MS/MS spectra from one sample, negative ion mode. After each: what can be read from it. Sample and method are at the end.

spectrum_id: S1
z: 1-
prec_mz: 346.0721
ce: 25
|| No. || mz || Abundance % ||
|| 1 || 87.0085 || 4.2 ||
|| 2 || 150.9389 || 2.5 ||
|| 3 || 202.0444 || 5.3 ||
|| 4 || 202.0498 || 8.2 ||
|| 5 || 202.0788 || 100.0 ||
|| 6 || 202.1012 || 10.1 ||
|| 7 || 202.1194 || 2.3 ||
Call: Formula candidates: C20H12NO5- (score 0.85, explains 51%). If right, neutral C20H13NO5, [M-H]-. Retention time: 3.0 min.

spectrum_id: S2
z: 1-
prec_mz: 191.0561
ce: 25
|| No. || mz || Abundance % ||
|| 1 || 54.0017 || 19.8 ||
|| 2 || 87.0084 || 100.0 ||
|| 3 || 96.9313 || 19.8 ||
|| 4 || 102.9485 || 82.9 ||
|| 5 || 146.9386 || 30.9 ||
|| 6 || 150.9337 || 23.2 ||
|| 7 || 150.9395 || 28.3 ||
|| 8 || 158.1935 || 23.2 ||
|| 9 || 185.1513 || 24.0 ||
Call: Best ion formula, uncertain: C7H11O6-. Much of the strong signal is not assigned to this ion. Retention time: 3.3 min.

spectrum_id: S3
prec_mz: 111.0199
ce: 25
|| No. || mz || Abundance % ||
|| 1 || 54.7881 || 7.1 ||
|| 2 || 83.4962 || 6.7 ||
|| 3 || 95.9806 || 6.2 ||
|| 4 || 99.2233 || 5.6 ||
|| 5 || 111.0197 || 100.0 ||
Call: Best ion formula, uncertain: C4H3N2O2-. This ion alone may not settle the call. Retention time: 3.4 min.

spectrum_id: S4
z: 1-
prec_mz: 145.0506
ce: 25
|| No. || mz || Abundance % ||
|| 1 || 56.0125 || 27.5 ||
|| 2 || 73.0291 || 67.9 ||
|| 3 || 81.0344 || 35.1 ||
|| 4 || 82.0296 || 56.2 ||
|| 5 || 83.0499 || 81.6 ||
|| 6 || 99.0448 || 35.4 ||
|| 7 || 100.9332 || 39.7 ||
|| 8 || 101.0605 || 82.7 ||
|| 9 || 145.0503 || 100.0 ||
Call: Ion formula C6H9O4-; adduct and structure open. A better scan would help confirm this. Retention time: 3.4 min.
Peak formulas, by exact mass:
  73.0291 C3H5O2- loss of C3H4O2
  81.0344 C5H5O- loss of CH2O2 + H2O
  83.0499 C5H7O- loss of CH2O3
  99.0448 C5H7O2- loss of CH2O2
  101.0605 C5H9O2- loss of CO2
  145.0503 C6H9O4- (precursor)

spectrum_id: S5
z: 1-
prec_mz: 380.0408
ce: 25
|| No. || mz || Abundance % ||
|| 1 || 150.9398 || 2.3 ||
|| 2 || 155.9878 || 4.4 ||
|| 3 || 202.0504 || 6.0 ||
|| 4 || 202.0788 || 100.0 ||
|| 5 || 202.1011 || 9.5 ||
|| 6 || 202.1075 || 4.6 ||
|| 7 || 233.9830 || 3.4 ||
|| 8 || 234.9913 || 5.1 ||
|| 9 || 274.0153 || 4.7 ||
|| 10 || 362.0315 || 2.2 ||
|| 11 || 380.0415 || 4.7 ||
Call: Formula candidates: C11H16N3O8P2- (score 0.22, explains 75%). Retention time: 3.4 min.

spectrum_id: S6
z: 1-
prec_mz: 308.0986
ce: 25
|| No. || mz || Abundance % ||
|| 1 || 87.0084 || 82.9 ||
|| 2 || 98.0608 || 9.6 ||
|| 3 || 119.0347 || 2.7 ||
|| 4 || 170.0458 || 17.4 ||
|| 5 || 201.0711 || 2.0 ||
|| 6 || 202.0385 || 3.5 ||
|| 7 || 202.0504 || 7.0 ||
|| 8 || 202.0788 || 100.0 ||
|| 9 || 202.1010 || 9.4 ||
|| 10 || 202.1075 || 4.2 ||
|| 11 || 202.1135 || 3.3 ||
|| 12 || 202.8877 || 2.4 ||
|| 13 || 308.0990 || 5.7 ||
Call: Ion formula C11H18NO9-; adduct and structure open. Likely class: Organooxygen compounds. Retention time: 3.6 min.
Peak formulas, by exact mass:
  87.0084 C3H3O3-
  98.0608 C5H8NO-
  170.0458 C7H8NO4-
  308.0990 C11H18NO9- (precursor)

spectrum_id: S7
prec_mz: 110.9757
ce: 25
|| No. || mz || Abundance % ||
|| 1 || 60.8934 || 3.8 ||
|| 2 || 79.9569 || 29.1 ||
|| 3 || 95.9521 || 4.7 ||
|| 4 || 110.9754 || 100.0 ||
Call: [M-H]- of CH4O4S; best candidate, uncertain: Methyl bisulfate, COS(=O)(=O)O. Retention time: 3.7 min.
Ranked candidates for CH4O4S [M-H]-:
  0.65 Methyl bisulfate, COS(=O)(=O)O
  0.07 Hydroxymethanesulfonic acid, O=S(=O)(O)CO
  0.04 methanesulfonoperoxoic acid, CS(=O)(=O)OO
  0.24 none of these

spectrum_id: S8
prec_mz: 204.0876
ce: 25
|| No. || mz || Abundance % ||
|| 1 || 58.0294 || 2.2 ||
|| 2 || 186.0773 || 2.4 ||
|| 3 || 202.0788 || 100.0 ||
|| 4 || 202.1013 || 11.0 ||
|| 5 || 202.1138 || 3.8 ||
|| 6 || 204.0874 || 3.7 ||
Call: Best ion formula, uncertain: C8H14NO5-. Much of the strong signal is not assigned to this ion. Retention time: 3.8 min.

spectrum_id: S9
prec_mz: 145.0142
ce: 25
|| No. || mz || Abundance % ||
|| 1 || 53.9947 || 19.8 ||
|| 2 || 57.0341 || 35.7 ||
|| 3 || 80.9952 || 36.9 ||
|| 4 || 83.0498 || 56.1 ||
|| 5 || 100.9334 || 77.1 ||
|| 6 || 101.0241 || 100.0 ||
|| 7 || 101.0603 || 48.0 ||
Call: Best ion formula, uncertain: C5H5O5-. This spectrum alone may not be enough to confirm it. The spectrum may be mixed. Retention time: 4.4 min.

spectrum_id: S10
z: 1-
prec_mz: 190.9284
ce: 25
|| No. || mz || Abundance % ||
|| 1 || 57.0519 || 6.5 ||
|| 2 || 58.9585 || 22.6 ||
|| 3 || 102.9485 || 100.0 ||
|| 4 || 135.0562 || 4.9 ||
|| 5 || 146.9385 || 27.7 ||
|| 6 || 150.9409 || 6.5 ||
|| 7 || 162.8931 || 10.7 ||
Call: Reads as inorganic or metal-containing ion. Retention time: 4.4 min.

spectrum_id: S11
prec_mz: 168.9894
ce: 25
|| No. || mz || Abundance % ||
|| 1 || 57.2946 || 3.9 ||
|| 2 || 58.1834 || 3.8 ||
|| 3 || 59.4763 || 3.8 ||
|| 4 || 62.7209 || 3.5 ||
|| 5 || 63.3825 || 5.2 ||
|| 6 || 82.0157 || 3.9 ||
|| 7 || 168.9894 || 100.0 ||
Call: Reads as inorganic or metal-containing ion. A better scan would help confirm this. Retention time: 4.5 min.

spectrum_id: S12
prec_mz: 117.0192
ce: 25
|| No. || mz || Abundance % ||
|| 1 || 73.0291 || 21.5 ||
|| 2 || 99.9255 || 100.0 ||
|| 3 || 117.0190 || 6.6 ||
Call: C4H5O4-; most likely C4H6O4 as [M-H]-. No structure assigned. The spectrum may be mixed. Retention time: 5.7 min.

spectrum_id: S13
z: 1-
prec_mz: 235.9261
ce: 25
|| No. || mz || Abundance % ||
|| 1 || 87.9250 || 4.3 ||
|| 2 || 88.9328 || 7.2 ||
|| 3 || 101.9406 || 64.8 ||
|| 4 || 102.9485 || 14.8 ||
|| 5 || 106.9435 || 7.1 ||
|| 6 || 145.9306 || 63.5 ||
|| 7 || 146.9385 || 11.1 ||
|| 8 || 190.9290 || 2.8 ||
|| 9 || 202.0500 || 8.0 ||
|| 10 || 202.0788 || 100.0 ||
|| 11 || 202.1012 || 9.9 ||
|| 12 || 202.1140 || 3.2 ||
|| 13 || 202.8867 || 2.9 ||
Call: Reads as inorganic or metal-containing ion. Retention time: 5.9 min.

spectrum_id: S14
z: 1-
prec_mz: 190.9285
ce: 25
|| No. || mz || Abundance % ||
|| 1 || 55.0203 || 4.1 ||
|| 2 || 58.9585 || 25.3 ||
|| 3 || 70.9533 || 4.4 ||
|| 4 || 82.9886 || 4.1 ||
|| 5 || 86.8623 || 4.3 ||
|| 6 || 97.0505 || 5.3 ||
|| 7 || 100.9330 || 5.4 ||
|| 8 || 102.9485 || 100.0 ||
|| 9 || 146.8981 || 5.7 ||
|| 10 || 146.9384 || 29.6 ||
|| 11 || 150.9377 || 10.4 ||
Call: Reads as inorganic or metal-containing ion. Retention time: 6.0 min.

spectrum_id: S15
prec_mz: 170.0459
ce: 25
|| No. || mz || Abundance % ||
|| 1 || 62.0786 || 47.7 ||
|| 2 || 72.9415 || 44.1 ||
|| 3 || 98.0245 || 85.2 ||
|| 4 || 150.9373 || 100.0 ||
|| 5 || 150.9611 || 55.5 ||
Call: C7H8NO4-; most likely C7H9NO4 as [M-H]-. No structure assigned. Retention time: 6.9 min.

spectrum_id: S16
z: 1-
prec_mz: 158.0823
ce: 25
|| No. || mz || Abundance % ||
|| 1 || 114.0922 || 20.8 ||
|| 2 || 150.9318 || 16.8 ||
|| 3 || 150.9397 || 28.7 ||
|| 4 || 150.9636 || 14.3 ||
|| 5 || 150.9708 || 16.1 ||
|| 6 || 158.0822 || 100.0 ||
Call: C7H12NO3-; most likely C7H13NO3 as [M-H]-. No structure assigned. Retention time: 7.4 min.

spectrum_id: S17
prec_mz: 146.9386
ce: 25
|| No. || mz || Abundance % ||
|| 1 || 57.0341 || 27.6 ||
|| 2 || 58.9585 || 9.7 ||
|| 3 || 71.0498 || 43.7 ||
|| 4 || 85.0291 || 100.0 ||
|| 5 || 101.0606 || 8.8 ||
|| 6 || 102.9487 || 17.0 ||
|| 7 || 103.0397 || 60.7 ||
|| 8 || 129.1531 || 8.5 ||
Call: No annotation. The spectrum may be mixed. Retention time: 7.9 min.

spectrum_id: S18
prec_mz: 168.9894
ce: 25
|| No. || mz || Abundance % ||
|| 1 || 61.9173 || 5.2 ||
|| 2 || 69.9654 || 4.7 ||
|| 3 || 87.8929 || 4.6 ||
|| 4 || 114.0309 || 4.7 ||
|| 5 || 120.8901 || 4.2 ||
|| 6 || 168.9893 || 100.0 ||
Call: Reads as inorganic or metal-containing ion. Retention time: 8.2 min.

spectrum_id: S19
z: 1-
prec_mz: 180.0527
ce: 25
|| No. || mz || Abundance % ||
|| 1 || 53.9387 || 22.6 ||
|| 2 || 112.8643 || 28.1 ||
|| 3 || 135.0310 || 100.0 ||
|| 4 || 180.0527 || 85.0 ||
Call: C6H6N5O2-; most likely C6H7N5O2 as [M-H]-. No structure assigned. Retention time: 8.3 min.
Ranked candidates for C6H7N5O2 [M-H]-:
  0.15 9-amino-1-methyl-8H-purine-2,6-dione, CN1C(=O)N=C2C(=NCN2N)C1=O
  0.07 NC1=NC(=O)C2NC=NC2C(=O)N1
  0.04 2-amino-4a,5,7,8-tetrahydropteridine-4,6-dione, NC1=NC(=O)C2NC(=O)CNC2=N1
  0.74 none of these
Peak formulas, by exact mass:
  135.0310 C5H3N4O- loss of CH3NO
  180.0527 C6H6N5O2- (precursor)

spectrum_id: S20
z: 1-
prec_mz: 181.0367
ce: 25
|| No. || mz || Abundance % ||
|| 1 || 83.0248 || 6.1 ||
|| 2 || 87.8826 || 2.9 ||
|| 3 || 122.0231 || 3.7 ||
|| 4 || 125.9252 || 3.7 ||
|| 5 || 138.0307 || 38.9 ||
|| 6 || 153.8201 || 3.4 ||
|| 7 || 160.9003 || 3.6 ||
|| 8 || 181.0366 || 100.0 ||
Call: [M-H]- of C6H6N4O3; best candidate, uncertain: 1-methyluric acid, Cn1c(=O)[nH]c2[nH]c(=O)[nH]c2c1=O. Likely class: Imidazopyrimidines. Retention time: 8.8 min.
Ranked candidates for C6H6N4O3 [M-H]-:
  0.58 1-methyluric acid, Cn1c(=O)[nH]c2[nH]c(=O)[nH]c2c1=O
  0.03 9-Methyluric acid, Cn1c(=O)[nH]c2c(=O)[nH]c(=O)[nH]c21
  0.39 none of these
Peak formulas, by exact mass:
  83.0248 C3H3N2O- loss of C3H2N2O2
  138.0307 C5H4N3O2- loss of HNCO
  181.0366 C6H5N4O3- (precursor)

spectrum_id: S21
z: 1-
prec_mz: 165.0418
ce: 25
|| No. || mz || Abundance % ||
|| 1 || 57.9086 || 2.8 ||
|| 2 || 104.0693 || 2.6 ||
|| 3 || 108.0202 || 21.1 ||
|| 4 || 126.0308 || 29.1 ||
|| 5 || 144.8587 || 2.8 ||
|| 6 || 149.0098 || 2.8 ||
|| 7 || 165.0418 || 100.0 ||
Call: Tentatively 1-Methylxanthine, Cn1c(=O)[nH]c2nc[nH]c2c1=O or a related isomer (C6H6N4O2, [M-H]-). Retention time: 10.2 min.
Ranked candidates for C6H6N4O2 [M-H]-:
  0.24 1-Methylxanthine, Cn1c(=O)[nH]c2nc[nH]c2c1=O
  0.76 none of these
Peak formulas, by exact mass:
  108.0202 C4H2N3O- loss of C2H3NO
  126.0308 C4H4N3O2- loss of C2HN
  165.0418 C6H5N4O2- (precursor)

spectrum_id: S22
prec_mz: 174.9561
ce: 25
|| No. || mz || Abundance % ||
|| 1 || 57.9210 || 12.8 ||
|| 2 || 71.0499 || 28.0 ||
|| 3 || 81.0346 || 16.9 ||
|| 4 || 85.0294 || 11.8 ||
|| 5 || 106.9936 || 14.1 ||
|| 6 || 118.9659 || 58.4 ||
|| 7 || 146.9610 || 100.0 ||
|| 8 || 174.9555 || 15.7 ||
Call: Neutral losses: CO to 146.9610. Retention time: 11.1 min.

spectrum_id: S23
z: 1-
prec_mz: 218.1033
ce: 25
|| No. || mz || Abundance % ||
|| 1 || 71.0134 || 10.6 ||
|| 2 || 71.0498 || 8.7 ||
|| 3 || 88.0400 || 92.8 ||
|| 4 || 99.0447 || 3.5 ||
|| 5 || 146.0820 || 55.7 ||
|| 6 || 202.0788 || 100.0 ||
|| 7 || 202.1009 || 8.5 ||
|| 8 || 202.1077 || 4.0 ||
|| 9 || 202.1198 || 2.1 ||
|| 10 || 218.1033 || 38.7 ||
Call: [M-H]- of C9H17NO5; best candidate, uncertain: pantothenic acid, CC(C)(CO)C(O)C(=O)NCCC(=O)O. Likely class: Organooxygen compounds. Retention time: 11.1 min.
Ranked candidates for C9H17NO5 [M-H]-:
  0.67 pantothenic acid, CC(C)(CO)C(O)C(=O)NCCC(=O)O
  0.05 CC(C)(CO)C(O)C(=O)OCCC(N)=O
  0.28 none of these
Peak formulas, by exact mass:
  71.0134 C3H3O2-
  71.0498 C4H7O-
  88.0400 C3H6NO2-
  146.0820 C6H12NO3- loss of C3H4O2
  218.1033 C9H16NO5- (precursor)

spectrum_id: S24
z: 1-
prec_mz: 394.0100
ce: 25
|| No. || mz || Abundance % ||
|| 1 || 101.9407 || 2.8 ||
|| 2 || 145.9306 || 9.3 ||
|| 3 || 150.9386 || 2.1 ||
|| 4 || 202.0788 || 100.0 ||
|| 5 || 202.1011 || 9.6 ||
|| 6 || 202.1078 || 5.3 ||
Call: Likely copper adduct ion: CuC15H16O7Na-. Retention time: 11.2 min.

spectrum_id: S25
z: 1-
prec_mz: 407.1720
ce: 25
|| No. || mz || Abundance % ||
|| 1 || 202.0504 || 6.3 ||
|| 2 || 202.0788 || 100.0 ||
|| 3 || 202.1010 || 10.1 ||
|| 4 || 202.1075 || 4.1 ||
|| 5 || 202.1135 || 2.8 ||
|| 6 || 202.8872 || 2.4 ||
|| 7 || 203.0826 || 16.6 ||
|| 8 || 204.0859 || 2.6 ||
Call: Not annotated. Retention time: 11.2 min.

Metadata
Sample origin: Homo sapiens
MS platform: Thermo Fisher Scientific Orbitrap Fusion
Preparation in this study: Milk and stool extracted with ice-cold methanol (stool in methanol:water 1:1, bead-beaten), diluted 1:10; reversed-phase Luna C18 LC, Orbitrap Fusion, positive and negative mode, 120,000 resolution.
Sample metadata: clinical group: maternal vitamin D deficient (25-D <20 ng/mL); material: infant stool; extract: methanol; chromatography: Reversed phase; Phenomenex Luna C18 (100 mm x 1 mm, 3-micron, 100 angstrom Pore); sample source: Infant Stool MS Ionization
Title: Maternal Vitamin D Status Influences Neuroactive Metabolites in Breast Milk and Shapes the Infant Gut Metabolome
